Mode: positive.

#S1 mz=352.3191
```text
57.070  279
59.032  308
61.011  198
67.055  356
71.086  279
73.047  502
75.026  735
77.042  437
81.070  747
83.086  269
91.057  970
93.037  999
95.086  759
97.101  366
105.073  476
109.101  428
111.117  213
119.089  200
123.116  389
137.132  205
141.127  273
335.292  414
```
C22H42NO2+; most likely C22H38O2 as [M+NH4]+. No structure assigned. Some main peaks are unassigned, so the spectrum may be mixed. Elutes at 1413 s.

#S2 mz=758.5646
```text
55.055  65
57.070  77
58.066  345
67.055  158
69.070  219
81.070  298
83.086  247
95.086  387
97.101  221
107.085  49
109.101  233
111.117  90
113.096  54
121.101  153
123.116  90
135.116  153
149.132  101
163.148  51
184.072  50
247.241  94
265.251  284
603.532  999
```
C42H81NO8P+; most likely C42H80NO8P as [M+H]+. No structure assigned. (p = 0.98). Elutes at 1416 s.
Annotated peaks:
- 55.055 C4H7+
- 57.070 C4H9+
- 58.066 C3H8N+
- 67.055 C5H7+
- 69.070 C5H9+
- 81.070 C6H9+
- 83.086 C6H11+
- 95.086 C7H11+
- 97.101 C7H13+
- 107.085 C8H11+
- 109.101 C8H13+
- 111.117 C8H15+
- 113.096 C7H13O+
- 121.101 C9H13+
- 123.116 C9H15+
- 135.116 C10H15+
- 149.132 C11H17+
- 163.148 C12H19+
- 184.072 C5H15NO4P+
- 265.251 C18H33O+
- 603.532 C39H71O4+
Possible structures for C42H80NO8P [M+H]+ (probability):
- CCCCCCCCC=CCCCCCCCC(=O)OCC(COP(=O)(O)OCCNC)OC(=O)CCCCCCCC=CCCCCCCCC 0.30
- CCCCCCCCC=CCCCCCCCC(=O)OCC(COP(=O)(O)OCCCN)OC(=O)CCCCCCCC=CCCCCCCCC 0.03
- something else 0.67

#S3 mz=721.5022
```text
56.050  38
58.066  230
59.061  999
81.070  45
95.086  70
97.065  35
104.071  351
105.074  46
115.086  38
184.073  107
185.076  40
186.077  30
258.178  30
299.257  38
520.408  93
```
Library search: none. No formula scored well. By mass alone: 104.071 C4H10NO2+, 95.086 C7H11+, 59.061 C2H7N2+, 58.066 C3H8N+. Elutes at 1418 s.

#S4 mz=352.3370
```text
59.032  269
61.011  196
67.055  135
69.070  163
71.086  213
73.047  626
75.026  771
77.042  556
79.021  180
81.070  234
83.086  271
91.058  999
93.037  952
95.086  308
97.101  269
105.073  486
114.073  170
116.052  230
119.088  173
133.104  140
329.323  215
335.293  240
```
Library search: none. No formula scored well. By mass alone: 97.101 C7H13+, 95.086 C7H11+, 83.086 C6H11+, 81.070 C6H9+, 71.086 C5H11+, 69.070 C5H9+, 67.055 C5H7+. Elutes at 1418 s.

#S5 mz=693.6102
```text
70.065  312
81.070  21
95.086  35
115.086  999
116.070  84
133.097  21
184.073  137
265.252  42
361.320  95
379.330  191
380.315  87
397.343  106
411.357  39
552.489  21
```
C42H81N2O5+; most likely C42H80N2O5 as [M+H]+. No structure assigned. (p = 0.98). Elutes at 1419 s.
Annotated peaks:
- 70.065 C4H8N+
- 115.086 C5H11N2O+
- 116.070 C5H10NO2+
- 184.073 C9H12O4+•
- 265.252 C18H33O+
- 361.320 C23H41N2O+
- 379.330 C23H43N2O2+
- 380.315 C23H42NO3+
- 397.343 C23H45N2O3+
Possible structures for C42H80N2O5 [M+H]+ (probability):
- CCCCCCCCCCCCCCCC(CC(=O)NC(CCCN)C(=O)O)OC(=O)CCCCCCCCCC1CC1CCCCCC 0.24
- CCCCCCCCCC=CCCCCCCCC(=O)OC(CCCCCCCCC)CCCCCCCC(=O)NC(CCCN)C(=O)O 0.03
- CCCCCCCCC=CCCCCCCCCC(=O)OC(CCCCCCCCCCCCCCC)CC(=O)NC(CCCN)C(=O)O (in silico) 0.03
- something else 0.70

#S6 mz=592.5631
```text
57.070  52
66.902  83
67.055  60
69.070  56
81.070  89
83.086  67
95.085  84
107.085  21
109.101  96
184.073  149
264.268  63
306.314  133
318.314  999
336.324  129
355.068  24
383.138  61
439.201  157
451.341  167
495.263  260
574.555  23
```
C38H74NO3+; most likely C38H73NO3 as [M+H]+. No structure assigned. (p = 0.98). Elutes at 1420 s.
Annotated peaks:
- 57.070 C4H9+
- 67.055 C5H7+
- 69.070 C5H9+
- 81.070 C6H9+
- 83.086 C6H11+
- 95.085 C7H11+
- 109.101 C8H13+
- 264.268 C18H34N+
- 306.314 C21H40N+
- 318.314 C22H40N+
- 336.324 C22H42NO+

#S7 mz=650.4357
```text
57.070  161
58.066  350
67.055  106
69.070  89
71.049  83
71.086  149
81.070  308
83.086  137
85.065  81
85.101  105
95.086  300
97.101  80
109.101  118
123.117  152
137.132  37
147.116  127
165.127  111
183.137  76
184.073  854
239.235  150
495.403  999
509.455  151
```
[M+H]+ of C33H64NO9P; a weak lead is CCCCCCCCCCCCCCCC(=O)OC(COC(=O)CCCCC)COP(=O)(O)OCCNC(=O)CCCCC or something close to it. (p = 0.51). Elutes at 1421 s.
Annotated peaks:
- 57.070 C4H9+
- 58.066 C3H8N+
- 67.055 C5H7+
- 69.070 C5H9+
- 71.049 C4H7O+
- 71.086 C5H11+
- 81.070 C6H9+
- 83.086 C6H11+
- 85.065 C5H9O+
- 85.101 C6H13+
- 95.086 C7H11+
- 97.101 C7H13+
- 109.101 C8H13+
- 123.117 C9H15+
- 147.116 C11H15+
- 165.127 C11H17O+
- 183.137 C11H19O2+
- 184.073 C5H15NO4P+
- 495.403 C30H55O5+
- 509.455 C32H61O4+

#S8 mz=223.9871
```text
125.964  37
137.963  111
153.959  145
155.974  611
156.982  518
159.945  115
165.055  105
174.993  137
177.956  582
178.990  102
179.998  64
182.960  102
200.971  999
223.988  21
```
Reads as inorganic or metal-containing ion. (p = 0.80). Elutes at 1421 s.

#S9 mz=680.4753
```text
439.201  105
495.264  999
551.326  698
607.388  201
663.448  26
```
Tentatively Tris(2,4-di-tert-butylphenyl)phosphate, CC(C)(C)c1ccc(OP(=O)(Oc2ccc(C(C)(C)C)cc2C(C)(C)C)Oc2ccc(C(C)(C)C)cc2C(C)(C)C)c(C(C)(C)C)c1 (C42H63O4P, [M+NH4]+). Class: Organic phosphoric acids and derivatives. (p = 0.64). Elutes at 1422 s.
Annotated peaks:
- 439.201 C26H32O4P+
- 495.264 C30H40O4P+
- 551.326 C34H48O4P+
- 607.388 C38H56O4P+ (C4H11N lost)
Possible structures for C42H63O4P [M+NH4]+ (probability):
- Tris(2,4-di-tert-butylphenyl)phosphate, CC(C)(C)c1ccc(OP(=O)(Oc2ccc(C(C)(C)C)cc2C(C)(C)C)Oc2ccc(C(C)(C)C)cc2C(C)(C)C)c(C(C)(C)C)c1 0.64
- something else 0.36

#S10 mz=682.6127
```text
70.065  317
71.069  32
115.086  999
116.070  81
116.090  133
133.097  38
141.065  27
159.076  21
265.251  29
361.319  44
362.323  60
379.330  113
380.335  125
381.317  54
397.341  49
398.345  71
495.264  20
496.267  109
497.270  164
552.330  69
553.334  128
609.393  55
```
[M+H]+ of C41H80N2O5; a weak lead is 5-amino-2-(9-tridecanoyloxytricosanoylamino)pentanoic acid, CCCCCCCCCCCCCCC(CCCCCCCC(=O)NC(CCCN)C(=O)O)OC(=O)CCCCCCCCCCCC or something close to it. What was isolated is the M+1 isotope of that ion. (p = 0.51). Elutes at 1423 s.

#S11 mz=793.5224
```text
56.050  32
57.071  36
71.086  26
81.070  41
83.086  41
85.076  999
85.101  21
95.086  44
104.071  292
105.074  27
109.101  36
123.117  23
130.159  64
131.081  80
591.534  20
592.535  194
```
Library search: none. No formula scored well. By mass alone: 131.081 C5H11N2O2+, 130.159 C8H20N+, 104.071 C4H10NO2+, 85.076 C4H9N2+. Elutes at 1425 s.

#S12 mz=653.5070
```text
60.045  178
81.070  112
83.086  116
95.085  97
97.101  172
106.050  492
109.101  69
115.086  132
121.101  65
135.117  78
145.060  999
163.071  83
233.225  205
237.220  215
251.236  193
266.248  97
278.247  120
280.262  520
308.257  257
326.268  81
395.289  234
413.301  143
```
[M+H]+ of C37H68N2O7; a weak lead is CCCCCC=CCCCCCCCC(=O)OC(CCCCCCCC)CCCCCCCC(=O)NCC(=O)NC(CO)C(=O)O or something close to it. (p = 0.53). Elutes at 1426 s.
Annotated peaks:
- 60.045 C2H6NO+
- 81.070 C6H9+
- 83.086 C6H11+
- 95.085 C7H11+
- 97.101 C7H13+
- 106.050 C3H8NO3+
- 109.101 C8H13+
- 115.086 C5H11N2O+
- 121.101 C9H13+
- 135.117 C10H15+
- 145.060 C5H9N2O3+
- 163.071 C5H11N2O4+
- 233.225 C17H29+
- 237.220 C16H29O+
- 251.236 C17H31O+
- 266.248 C17H32NO+
- 278.247 C18H32NO+
- 280.262 C18H34NO+
- 308.257 C19H34NO2+
- 326.268 C19H36NO3+
- 395.289 C22H39N2O4+
- 413.301 C22H41N2O5+
Possible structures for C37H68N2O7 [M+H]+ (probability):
- CC(C)CCCCCCCC=CCCC(=O)OC(CCCCCCCCCCCC(C)C)CC(=O)NCC(=O)NC(CO)C(=O)O 0.30
- CCCCCC=CCCCCCCCC(=O)OC(CCCCCCCC)CCCCCCCC(=O)NCC(=O)NC(CO)C(=O)O 0.08
- something else 0.62

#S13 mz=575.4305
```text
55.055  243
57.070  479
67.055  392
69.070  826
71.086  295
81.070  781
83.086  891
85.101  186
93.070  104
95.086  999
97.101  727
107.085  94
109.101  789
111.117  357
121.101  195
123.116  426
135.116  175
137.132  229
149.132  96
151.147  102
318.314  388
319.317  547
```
Best ion formula, uncertain: C32H63O6S+. Another ion of the same compound would help confirm this. (p = 0.77). Elutes at 1427 s.
Annotated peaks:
- 55.055 C4H7+
- 57.070 C4H9+
- 67.055 C5H7+
- 69.070 C5H9+
- 71.086 C5H11+
- 81.070 C6H9+
- 83.086 C6H11+
- 85.101 C6H13+
- 93.070 C7H9+
- 95.086 C7H11+
- 97.101 C7H13+
- 107.085 C8H11+
- 109.101 C8H13+
- 111.117 C8H15+
- 121.101 C9H13+
- 123.116 C9H15+
- 135.116 C10H15+
- 137.132 C10H17+
- 149.132 C11H17+
- 151.147 C11H19+

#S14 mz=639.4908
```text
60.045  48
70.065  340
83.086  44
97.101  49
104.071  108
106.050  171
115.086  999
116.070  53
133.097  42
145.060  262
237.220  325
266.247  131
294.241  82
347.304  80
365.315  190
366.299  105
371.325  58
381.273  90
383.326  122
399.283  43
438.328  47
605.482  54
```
C36H67N2O7+; most likely C36H66N2O7 as [M+H]+. No structure assigned. (p = 0.97). Elutes at 1428 s.
Annotated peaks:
- 60.045 C2H6NO+
- 70.065 C4H8N+
- 83.086 C6H11+
- 97.101 C7H13+
- 104.071 C4H10NO2+
- 106.050 C3H8NO3+
- 115.086 C5H11N2O+
- 116.070 C5H10NO2+
- 133.097 C5H13N2O2+
- 145.060 C5H9N2O3+
- 237.220 C16H29O+
- 266.247 C17H32NO+
- 294.241 C18H32NO2+
- 347.304 C22H39N2O+
- 365.315 C22H41N2O2+
- 366.299 C22H40NO3+
- 371.325 C21H43N2O3+
- 381.273 C21H37N2O4+
- 383.326 C22H43N2O3+
- 399.283 C21H39N2O5+
Possible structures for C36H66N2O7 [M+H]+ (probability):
- CC(C)CCCCCCCC=CCCC(=O)OC(CCCCCCCCCCC(C)C)CC(=O)NCC(=O)NC(CO)C(=O)O 0.19
- CCCCCC=CCCCCCCCC(=O)OC(CCCCCCCC)CCCCCCC(=O)NCC(=O)NC(CO)C(=O)O 0.12
- something else 0.69

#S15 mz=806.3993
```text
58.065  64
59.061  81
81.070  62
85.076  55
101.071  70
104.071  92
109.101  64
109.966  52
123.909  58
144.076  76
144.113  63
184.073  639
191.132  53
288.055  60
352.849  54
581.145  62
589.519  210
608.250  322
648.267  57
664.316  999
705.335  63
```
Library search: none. No formula scored well. By mass alone: 144.113 C6H14N3O+, 109.101 C8H13+, 104.071 C4H10NO2+, 101.071 C4H9N2O+, 85.076 C4H9N2+, 81.070 C6H9+, 59.061 C2H7N2+, 58.065 C3H8N+. Elutes at 1428 s.

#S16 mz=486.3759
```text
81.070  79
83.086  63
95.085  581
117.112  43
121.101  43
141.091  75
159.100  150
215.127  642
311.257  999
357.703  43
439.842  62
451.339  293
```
C27H52NO6+; most likely C27H48O6 as [M+NH4]+. No structure assigned. (p = 0.97). Elutes at 1429 s.
Annotated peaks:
- 81.070 C6H9+
- 83.086 C6H11+
- 95.085 C7H11+
- 121.101 C9H13+
- 141.091 C8H13O2+
- 159.100 C8H15O3+
- 215.127 C11H19O4+
- 311.257 C19H35O3+
- 451.339 C27H47O5+ (H2O + NH3 lost)

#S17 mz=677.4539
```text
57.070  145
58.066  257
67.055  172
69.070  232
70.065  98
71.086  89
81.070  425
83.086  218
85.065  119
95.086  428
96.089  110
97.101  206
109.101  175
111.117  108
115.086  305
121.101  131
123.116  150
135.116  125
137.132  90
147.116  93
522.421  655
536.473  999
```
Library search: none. No formula scored well. By mass alone: 147.116 C11H15+, 137.132 C10H17+, 135.116 C10H15+, 123.116 C9H15+, 121.101 C9H13+, 115.086 C5H11N2O+, 111.117 C8H15+, 109.101 C8H13+, 97.101 C7H13+, 95.086 C7H11+, 85.065 C5H9O+, 83.086 C6H11+, 81.070 C6H9+, 71.086 C5H11+, 70.065 C4H8N+, 69.070 C5H9+, 67.055 C5H7+, 58.066 C3H8N+, 57.070 C4H9+. Elutes at 1431 s.

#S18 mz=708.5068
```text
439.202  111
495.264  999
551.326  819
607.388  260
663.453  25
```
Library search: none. Formula candidates: C46H66N3O3+ (93% of fragment height). Elutes at 1431 s.

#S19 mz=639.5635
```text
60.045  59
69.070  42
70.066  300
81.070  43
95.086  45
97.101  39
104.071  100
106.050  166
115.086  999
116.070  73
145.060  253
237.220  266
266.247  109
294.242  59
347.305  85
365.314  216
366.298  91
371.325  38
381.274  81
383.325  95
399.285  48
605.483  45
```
C38H75N2O5+; most likely C38H74N2O5 as [M+H]+. No structure assigned. Class: Carboxylic acids and derivatives. (p = 1.00). Elutes at 1432 s.
Annotated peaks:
- 60.045 C2H6NO+
- 69.070 C5H9+
- 70.066 C4H8N+
- 81.070 C6H9+
- 95.086 C7H11+
- 104.071 C4H10NO2+
- 106.050 C3H8NO3+
- 115.086 C5H11N2O+
- 116.070 C5H10NO2+
- 145.060 C5H9N2O3+
- 237.220 C16H29O+
- 266.247 C17H32NO+
- 294.242 C18H32NO2+
- 347.305 C22H39N2O+
- 365.314 C22H41N2O2+
- 366.298 C22H40NO3+
- 383.325 C22H43N2O3+
- 399.285 C21H39N2O5+
Possible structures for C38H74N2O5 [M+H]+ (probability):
- CCCCCCCCCCCCCCCC(=O)OC(CCCCCCCCCCCCCC)CC(=O)NC(CCCN)C(=O)O 0.20
- something else 0.80

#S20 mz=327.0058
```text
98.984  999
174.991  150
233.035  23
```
Best ion formula, uncertain: C9H19Cl3O4P+. (p = 0.88). Elutes at 1432 s.
Possible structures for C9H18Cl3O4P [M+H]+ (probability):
- Tris(1-chloro-2-propyl)phosphate, CC(CCl)OP(=O)(OC(C)CCl)OC(C)CCl 0.30
- Tris(2-chloropropyl) phosphate, CC(Cl)COP(=O)(OCC(C)Cl)OCC(C)Cl 0.04
- something else 0.66

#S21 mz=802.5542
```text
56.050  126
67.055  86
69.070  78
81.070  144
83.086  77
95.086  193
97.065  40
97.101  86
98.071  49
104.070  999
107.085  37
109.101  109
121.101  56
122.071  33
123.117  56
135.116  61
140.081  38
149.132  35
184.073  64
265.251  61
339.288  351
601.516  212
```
Tentatively the lipid PS 37:2 (C43H80NO10P, [M+H]+). (p = 0.68). Elutes at 1434 s.
Annotated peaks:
- 56.050 C3H6N+
- 67.055 C5H7+
- 69.070 C5H9+
- 81.070 C6H9+
- 83.086 C6H11+
- 95.086 C7H11+
- 97.101 C7H13+
- 104.070 C4H10NO2+
- 109.101 C8H13+
- 121.101 C9H13+
- 123.117 C9H15+
- 135.116 C10H15+
- 184.073 C5H15NO4P+
- 265.251 C18H33O+
- 339.288 C21H39O3+
- 601.516 C39H69O4+

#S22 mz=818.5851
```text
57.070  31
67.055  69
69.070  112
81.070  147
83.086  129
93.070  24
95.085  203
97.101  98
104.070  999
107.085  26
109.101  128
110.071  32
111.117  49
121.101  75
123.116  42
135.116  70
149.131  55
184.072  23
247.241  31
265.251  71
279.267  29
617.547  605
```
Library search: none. No formula scored well. By mass alone: 135.116 C10H15+, 121.101 C9H13+, 109.101 C8H13+, 104.070 C4H10NO2+, 97.101 C7H13+, 95.085 C7H11+, 83.086 C6H11+, 81.070 C6H9+, 69.070 C5H9+, 67.055 C5H7+. Elutes at 1435 s.

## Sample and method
Source: Lutibacter oceani
MS platform: Q Exactive Plus
Preparation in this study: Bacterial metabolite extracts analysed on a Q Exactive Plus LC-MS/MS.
Material: bacterial metabolite extract
Setting: Wadden Sea isolate
Title: microbeMASST submission MPI Bremen
Accession: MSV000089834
